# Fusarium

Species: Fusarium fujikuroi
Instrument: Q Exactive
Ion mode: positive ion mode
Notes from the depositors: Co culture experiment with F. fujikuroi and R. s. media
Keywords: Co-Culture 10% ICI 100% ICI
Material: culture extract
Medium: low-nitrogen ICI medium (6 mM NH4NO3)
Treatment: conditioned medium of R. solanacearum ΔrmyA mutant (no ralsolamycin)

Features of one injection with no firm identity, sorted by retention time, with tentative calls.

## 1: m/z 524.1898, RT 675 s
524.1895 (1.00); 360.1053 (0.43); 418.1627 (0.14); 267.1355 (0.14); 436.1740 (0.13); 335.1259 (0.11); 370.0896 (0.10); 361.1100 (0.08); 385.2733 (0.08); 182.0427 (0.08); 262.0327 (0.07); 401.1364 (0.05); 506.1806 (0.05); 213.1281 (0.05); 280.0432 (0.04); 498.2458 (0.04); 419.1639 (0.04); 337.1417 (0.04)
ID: Likely formula C26H31NO9 ([M+Na]+, ion C26H31NNaO9+). This ion alone may not settle the call. (p = 0.85).
Peak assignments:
524.1895 precursor
506.1806 C26H29NNaO8+ loss of H2O
436.1740 C23H27NNaO6+ loss of C3H4O3
418.1627 C23H25NNaO5+ loss of C3H6O4
401.1364 C23H22NaO5+ loss of C3H9NO4
370.0896 C17H17NNaO7+ loss of C9H14O2
360.1053 C16H19NNaO7+ loss of C10H12O2
337.1417 C19H22NaO4+ loss of C7H9NO5
335.1259 C19H20NaO4+ loss of C7H11NO5
280.0432 C10H11NNaO7+
267.1355 C16H20NaO2+
262.0327 C10H9NNaO6+
213.1281 C15H17O+
182.0427 C6H9NNaO4+

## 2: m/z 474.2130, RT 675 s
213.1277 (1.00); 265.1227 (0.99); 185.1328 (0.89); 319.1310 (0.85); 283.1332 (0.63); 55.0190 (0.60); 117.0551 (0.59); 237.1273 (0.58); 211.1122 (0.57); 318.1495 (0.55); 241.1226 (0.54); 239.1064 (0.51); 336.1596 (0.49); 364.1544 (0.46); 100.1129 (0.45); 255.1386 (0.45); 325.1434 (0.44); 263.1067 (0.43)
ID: Likely formula C25H31NO8 ([M+H]+, ion C25H32NO8+). (p = 0.84).
Peak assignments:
364.1544 C22H22NO4+ loss of C3H10O4
336.1596 C21H22NO3+ loss of C4H10O5
325.1434 C20H21O4+ loss of C5H11NO4
283.1332 C18H19O3+ loss of C7H13NO5
265.1227 C18H17O2+
263.1067 C18H15O2+
255.1386 C17H19O2+
241.1226 C16H17O2+
237.1273 C17H17O+
213.1277 C15H17O+
211.1122 C15H15O+
185.1328 C14H17+
117.0551 C5H9O3+
100.1129 C6H14N+
55.0190 C3H3O+

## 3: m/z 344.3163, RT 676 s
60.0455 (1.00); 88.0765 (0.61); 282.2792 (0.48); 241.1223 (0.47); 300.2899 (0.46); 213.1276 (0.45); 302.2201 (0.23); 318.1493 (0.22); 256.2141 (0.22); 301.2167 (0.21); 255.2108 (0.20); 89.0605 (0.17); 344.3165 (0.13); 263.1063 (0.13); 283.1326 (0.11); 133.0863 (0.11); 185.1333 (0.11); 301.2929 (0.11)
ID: Best ion formula, uncertain: C20H42NO3+. A better scan would help confirm this. (p = 0.84).
Peak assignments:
344.3165 precursor
300.2899 C18H38NO2+ loss of C2H4O
282.2792 C18H36NO+ loss of C2H6O2
88.0765 C4H10NO+
60.0455 C2H6NO+

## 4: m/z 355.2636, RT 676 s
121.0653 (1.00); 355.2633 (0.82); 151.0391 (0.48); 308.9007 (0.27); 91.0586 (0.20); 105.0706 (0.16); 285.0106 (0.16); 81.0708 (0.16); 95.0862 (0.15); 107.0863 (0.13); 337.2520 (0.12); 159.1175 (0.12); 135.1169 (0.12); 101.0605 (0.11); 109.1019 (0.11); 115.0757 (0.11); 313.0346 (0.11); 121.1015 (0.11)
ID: Likely formula C24H38O4 ([M+H-2H2O]+, ion C24H35O2+). (p = 0.72).
Peak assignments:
355.2633 precursor
159.1175 C12H15+ loss of C12H20O2
135.1169 C10H15+
121.1015 C9H13+
121.0653 C8H9O+
115.0757 C6H11O2+
109.1019 C8H13+
107.0863 C8H11+
105.0706 C8H9+
101.0605 C5H9O2+
95.0862 C7H11+
81.0708 C6H9+
Ranked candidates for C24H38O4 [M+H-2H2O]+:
Apocholic acid, CC(CCC(=O)O)C1CCC2=C3CCC4CC(O)CCC4(C)C3CC(O)C21C, p=21%
CC(CCC(=O)O)C1CCC2C3C(O)CC4CCC=CC4(C)C3CC(O)C12C, p=12%
something else, p=67%

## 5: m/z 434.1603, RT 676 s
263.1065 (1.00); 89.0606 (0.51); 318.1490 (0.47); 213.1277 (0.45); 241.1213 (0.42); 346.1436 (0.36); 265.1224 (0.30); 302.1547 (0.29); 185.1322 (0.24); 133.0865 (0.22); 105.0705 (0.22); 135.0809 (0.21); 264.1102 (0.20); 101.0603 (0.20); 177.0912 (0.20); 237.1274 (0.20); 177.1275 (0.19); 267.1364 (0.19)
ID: Best ion formula, uncertain: C25H24NO6+. This ion alone may not settle the call. (p = 0.66).
Peak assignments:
346.1436 C22H20NO3+ loss of C3H4O3
318.1490 C21H20NO2+ loss of C4H4O4
302.1547 C21H20NO+ loss of C4H4O5
265.1224 C18H17O2+ loss of C7H7NO4
263.1065 C18H15O2+ loss of C7H9NO4
237.1274 C17H17O+ loss of C8H7NO5
213.1277 C15H17O+
185.1322 C14H17+
177.1275 C12H17O+
177.0912 C11H13O2+
135.0809 C9H11O+
105.0705 C8H9+
101.0603 C5H9O2+

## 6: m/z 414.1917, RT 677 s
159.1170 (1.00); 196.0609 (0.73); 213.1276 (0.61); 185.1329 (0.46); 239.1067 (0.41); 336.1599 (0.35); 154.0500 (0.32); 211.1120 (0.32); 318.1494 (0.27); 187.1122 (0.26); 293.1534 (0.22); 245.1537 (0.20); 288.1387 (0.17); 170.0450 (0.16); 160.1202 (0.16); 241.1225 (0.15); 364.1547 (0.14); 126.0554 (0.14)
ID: Likely formula C23H27NO6 ([M+H]+, ion C23H28NO6+). (p = 0.88).
Peak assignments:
364.1547 C22H22NO4+ loss of CH6O2
336.1599 C21H22NO3+ loss of C2H6O3
318.1494 C21H20NO2+ loss of C2H8O4
293.1534 C20H21O2+ loss of C3H7NO4
288.1387 C20H18NO+ loss of C3H10O5
245.1537 C16H21O2+ loss of C7H7NO4
241.1225 C16H17O2+ loss of C7H11NO4
239.1067 C16H15O2+ loss of C7H13NO4
213.1276 C15H17O+
211.1120 C15H15O+
196.0609 C9H10NO4+
187.1122 C13H15O+
185.1329 C14H17+
170.0450 C7H8NO4+
159.1170 C12H15+
154.0500 C7H8NO3+
126.0554 C6H8NO2+

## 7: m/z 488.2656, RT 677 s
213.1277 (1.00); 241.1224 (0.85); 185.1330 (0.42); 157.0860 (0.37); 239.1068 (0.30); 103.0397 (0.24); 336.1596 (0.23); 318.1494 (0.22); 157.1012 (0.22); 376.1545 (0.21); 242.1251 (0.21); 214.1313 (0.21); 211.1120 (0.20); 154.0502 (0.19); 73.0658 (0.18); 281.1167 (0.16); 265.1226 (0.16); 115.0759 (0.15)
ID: Best ion formula, uncertain: C27H38NO7+. (p = 0.70).
Peak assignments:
376.1545 C20H24O7+•
265.1226 C18H17O2+
241.1224 C16H17O2+
239.1068 C16H15O2+
213.1277 C15H17O+
211.1120 C15H15O+
185.1330 C14H17+
157.1012 C12H13+
157.0860 C8H13O3+
154.0502 C7H8NO3+
115.0759 C6H11O2+
103.0397 C4H7O3+
73.0658 C4H9O+

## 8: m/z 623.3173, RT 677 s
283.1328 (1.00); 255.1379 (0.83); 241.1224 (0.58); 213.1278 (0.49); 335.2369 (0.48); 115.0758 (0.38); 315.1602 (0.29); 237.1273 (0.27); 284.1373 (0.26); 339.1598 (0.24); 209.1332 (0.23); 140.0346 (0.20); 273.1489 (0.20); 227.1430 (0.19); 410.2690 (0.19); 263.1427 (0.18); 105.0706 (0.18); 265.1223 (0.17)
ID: Low-mass fragments fit 140.0346 C6H6NO3+, 115.0758 C6H11O2+, 105.0706 C8H9+. Candidate ion formulas, none certain: C31H47N2O11+ (92% of fragment height).

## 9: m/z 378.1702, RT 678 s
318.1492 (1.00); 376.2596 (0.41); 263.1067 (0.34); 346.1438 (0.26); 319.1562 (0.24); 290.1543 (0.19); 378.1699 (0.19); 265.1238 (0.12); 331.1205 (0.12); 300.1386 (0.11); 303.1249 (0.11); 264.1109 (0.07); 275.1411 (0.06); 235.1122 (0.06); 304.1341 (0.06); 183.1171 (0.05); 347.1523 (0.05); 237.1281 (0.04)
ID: Best ion formula, uncertain: C23H24NO4+. (p = 0.79).
Peak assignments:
378.1699 precursor
346.1438 C22H20NO3+ loss of CH4O
331.1205 C21H17NO3+•
318.1492 C21H20NO2+ loss of C2H4O2
304.1341 C20H18NO2+ loss of C3H6O2
300.1386 C21H18NO+ loss of C2H6O3
290.1543 C20H20NO+ loss of C3H4O3
265.1238 C18H17O2+ loss of C5H7NO2
263.1067 C18H15O2+ loss of C5H9NO2
237.1281 C17H17O+ loss of C6H7NO3
235.1122 C17H15O+ loss of C6H9NO3
183.1171 C14H15+ loss of C9H9NO4

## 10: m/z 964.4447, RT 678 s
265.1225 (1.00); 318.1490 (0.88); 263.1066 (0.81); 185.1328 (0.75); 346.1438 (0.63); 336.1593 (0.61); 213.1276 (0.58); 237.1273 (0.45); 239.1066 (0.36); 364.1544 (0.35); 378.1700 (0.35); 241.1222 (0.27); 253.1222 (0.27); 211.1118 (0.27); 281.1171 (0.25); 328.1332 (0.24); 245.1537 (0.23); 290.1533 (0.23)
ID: Likely formula C25H31NO8 ([2M+NH4]+, ion C50H66N3O16+). This ion alone may not settle the call. (p = 0.79).
Peak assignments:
378.1700 C23H24NO4+
364.1544 C22H22NO4+
346.1438 C22H20NO3+
336.1593 C21H22NO3+
328.1332 C22H18NO2+
318.1490 C21H20NO2+
290.1533 C17H22O4+•
265.1225 C18H17O2+
245.1537 C16H21O2+
213.1276 C15H17O+
211.1118 C15H15O+
185.1328 C14H17+

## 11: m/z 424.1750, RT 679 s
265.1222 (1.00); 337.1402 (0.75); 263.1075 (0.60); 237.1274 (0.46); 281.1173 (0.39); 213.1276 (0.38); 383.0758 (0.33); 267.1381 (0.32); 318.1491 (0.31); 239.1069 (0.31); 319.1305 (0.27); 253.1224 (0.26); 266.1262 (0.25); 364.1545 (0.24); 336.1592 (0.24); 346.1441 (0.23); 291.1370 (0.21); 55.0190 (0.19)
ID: Best ion formula, uncertain: C24H26NO6+. This ion alone may not settle the call. (p = 0.84).
Peak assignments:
364.1545 C22H22NO4+ loss of C2H4O2
346.1441 C22H20NO3+ loss of C2H6O3
336.1592 C21H22NO3+ loss of C3H4O3
318.1491 C21H20NO2+ loss of C3H6O4
281.1173 C18H17O3+ loss of C6H9NO3
267.1381 C18H19O2+ loss of C6H7NO4
265.1222 C18H17O2+ loss of C6H9NO4
263.1075 C18H15O2+ loss of C6H11NO4
253.1224 C17H17O2+ loss of C7H9NO4
239.1069 C16H15O2+ loss of C8H11NO4
237.1274 C17H17O+ loss of C7H9NO5
213.1276 C15H17O+
55.0190 C3H3O+

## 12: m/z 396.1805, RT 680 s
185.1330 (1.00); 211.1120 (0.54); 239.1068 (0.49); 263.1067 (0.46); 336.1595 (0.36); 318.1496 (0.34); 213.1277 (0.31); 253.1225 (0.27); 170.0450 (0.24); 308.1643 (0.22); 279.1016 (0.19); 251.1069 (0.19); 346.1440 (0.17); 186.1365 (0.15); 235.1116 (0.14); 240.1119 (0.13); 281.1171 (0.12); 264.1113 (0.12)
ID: Likely formula C23H25NO5 ([M+H]+, ion C23H26NO5+). (p = 0.82).
Peak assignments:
346.1440 C22H20NO3+ loss of CH6O2
336.1595 C21H22NO3+ loss of C2H4O2
318.1496 C21H20NO2+ loss of C2H6O3
308.1643 C20H22NO2+ loss of C3H4O3
281.1171 C18H17O3+ loss of C5H9NO2
279.1016 C18H15O3+ loss of C5H11NO2
263.1067 C18H15O2+ loss of C5H11NO3
253.1225 C17H17O2+ loss of C6H9NO3
251.1069 C17H15O2+ loss of C6H11NO3
239.1068 C16H15O2+ loss of C7H11NO3
213.1277 C15H17O+ loss of C8H9NO4
211.1120 C15H15O+ loss of C8H11NO4
185.1330 C14H17+
170.0450 C7H8NO4+

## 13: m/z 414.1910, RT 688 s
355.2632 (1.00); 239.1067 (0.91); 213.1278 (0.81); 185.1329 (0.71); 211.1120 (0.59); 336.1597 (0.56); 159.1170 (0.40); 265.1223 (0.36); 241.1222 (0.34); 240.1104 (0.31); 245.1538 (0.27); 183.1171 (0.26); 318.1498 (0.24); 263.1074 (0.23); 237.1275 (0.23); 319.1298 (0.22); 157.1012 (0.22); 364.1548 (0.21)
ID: Likely formula C23H27NO6 ([M+H]+, ion C23H28NO6+). (p = 0.84).
Peak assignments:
364.1548 C22H22NO4+ loss of CH6O2
336.1597 C21H22NO3+ loss of C2H6O3
318.1498 C21H20NO2+ loss of C2H8O4
265.1223 C18H17O2+ loss of C5H11NO4
263.1074 C18H15O2+ loss of C5H13NO4
245.1538 C16H21O2+ loss of C7H7NO4
241.1222 C16H17O2+ loss of C7H11NO4
239.1067 C16H15O2+ loss of C7H13NO4
237.1275 C17H17O+ loss of C6H11NO5
213.1278 C15H17O+
211.1120 C15H15O+
185.1329 C14H17+
183.1171 C14H15+
159.1170 C12H15+
157.1012 C12H13+

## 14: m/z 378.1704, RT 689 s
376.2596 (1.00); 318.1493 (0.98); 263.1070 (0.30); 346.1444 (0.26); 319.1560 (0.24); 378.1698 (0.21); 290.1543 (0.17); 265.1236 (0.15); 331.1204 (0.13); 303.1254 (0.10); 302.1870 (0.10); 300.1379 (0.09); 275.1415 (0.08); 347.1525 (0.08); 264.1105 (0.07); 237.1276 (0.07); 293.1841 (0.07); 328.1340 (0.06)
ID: Best ion formula, uncertain: C23H24NO4+. (p = 0.79).
Peak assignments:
378.1698 precursor
346.1444 C22H20NO3+ loss of CH4O
331.1204 C21H17NO3+•
328.1340 C22H18NO2+ loss of CH6O2
318.1493 C21H20NO2+ loss of C2H4O2
303.1254 C20H17NO2+•
290.1543 C20H20NO+ loss of C3H4O3
265.1236 C18H17O2+ loss of C5H7NO2
263.1070 C18H15O2+ loss of C5H9NO2
237.1276 C17H17O+ loss of C6H7NO3

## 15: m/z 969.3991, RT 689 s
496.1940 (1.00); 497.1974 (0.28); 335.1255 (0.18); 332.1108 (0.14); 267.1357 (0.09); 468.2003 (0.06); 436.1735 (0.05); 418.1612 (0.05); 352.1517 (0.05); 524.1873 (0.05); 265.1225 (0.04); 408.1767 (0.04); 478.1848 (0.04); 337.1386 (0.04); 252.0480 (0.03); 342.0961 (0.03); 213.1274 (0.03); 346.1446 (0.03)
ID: Best ion formula, uncertain: C50H62N2NaO16+. (p = 0.85).
Peak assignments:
468.2003 C24H31NNaO7+
436.1735 C23H27NNaO6+
418.1612 C32H20N+
352.1517 C19H23NNaO4+
332.1108 C15H19NNaO6+
265.1225 C18H17O2+
